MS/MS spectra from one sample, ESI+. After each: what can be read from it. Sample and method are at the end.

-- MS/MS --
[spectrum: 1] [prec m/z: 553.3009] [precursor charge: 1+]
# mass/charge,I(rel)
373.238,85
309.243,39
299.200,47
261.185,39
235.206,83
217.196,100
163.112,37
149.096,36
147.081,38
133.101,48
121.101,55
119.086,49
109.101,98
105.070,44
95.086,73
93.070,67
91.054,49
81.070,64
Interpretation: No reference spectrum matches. Tentative formulas, best first: C29H45O10+ (score 0.88, explains 100%). Neutral losses: C6H12O6 to 373.238. Small ions: 121.101 C9H13+, 109.101 C8H13+, 95.086 C7H11+, 93.070 C7H9+, 81.070 C6H9+. Retention 563 s.

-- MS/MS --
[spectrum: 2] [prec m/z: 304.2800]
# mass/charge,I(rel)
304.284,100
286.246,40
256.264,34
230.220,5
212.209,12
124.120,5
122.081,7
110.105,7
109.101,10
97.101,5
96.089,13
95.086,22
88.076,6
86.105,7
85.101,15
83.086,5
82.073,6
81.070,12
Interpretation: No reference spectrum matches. Formula: undetermined. Small ions: 97.101 C7H13+, 95.086 C7H11+, 88.076 C4H10NO+, 85.101 C6H13+, 81.070 C6H9+. Retention 573 s.

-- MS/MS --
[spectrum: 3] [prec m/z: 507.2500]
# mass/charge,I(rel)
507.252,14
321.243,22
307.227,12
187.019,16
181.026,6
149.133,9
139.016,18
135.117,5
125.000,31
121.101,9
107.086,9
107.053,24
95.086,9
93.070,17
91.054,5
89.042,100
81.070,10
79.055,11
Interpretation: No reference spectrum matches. Formula: undetermined. Small ions: 121.101 C9H13+, 107.086 C8H11+, 93.070 C7H9+, 81.070 C6H9+, 79.055 C6H7+. Retention 573 s.

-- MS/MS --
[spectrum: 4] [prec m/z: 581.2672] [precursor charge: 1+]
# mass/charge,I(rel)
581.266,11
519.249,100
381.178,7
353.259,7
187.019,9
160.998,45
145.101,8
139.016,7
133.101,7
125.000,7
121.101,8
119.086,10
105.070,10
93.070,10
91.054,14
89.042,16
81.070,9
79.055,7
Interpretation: Ion formula probably C28H47NaO7PS+. Another ion of the same compound would help confirm this. Estimated probability 0.83. Retention 587 s.

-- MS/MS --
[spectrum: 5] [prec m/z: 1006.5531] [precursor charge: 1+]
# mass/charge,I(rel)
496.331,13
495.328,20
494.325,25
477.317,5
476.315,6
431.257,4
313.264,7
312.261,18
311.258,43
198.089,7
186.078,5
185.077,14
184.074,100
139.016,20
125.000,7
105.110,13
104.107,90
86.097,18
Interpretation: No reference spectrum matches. Formula: undetermined. Small ions: 104.107 C5H14NO+, 86.097 C5H12N+. Possible markers: 104.107 (choline). Retention 590 s.

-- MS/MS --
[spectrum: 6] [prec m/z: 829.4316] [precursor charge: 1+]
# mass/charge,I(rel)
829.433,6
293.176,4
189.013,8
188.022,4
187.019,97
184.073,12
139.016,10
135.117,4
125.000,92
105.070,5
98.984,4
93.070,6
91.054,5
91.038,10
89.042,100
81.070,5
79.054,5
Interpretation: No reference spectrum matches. Formula: undetermined. Small ions: 93.070 C7H9+, 91.054 C7H7+, 81.070 C6H9+, 79.054 C6H7+. Retention 612 s.

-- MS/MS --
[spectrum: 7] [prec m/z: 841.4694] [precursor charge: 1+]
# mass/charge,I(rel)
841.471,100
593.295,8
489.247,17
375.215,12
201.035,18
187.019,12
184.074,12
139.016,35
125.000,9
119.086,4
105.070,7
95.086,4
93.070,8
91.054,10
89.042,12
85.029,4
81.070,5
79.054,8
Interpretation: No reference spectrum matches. Formula: undetermined. Small ions: 105.070 C8H9+, 93.070 C7H9+, 91.054 C7H7+, 81.070 C6H9+, 79.054 C6H7+. Possible markers: 91.054 (benzyl or tropylium). Retention 613 s.

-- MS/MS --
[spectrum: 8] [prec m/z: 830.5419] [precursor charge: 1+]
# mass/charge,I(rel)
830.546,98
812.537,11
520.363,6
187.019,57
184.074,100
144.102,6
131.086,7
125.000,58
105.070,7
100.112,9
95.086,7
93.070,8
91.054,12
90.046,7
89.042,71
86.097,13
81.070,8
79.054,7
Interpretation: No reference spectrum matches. Formula: undetermined. Small ions: 100.112 C6H14N+, 93.070 C7H9+, 91.054 C7H7+, 86.097 C5H12N+, 81.070 C6H9+. Retention 631 s.

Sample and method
Source: Pseudo-nitzschia delicatissima
Acquired on: Q-Exactive
Material: culture dissolved organic matter
Extract: unfiltered
Study: Pseudonitzschia Metabolomes
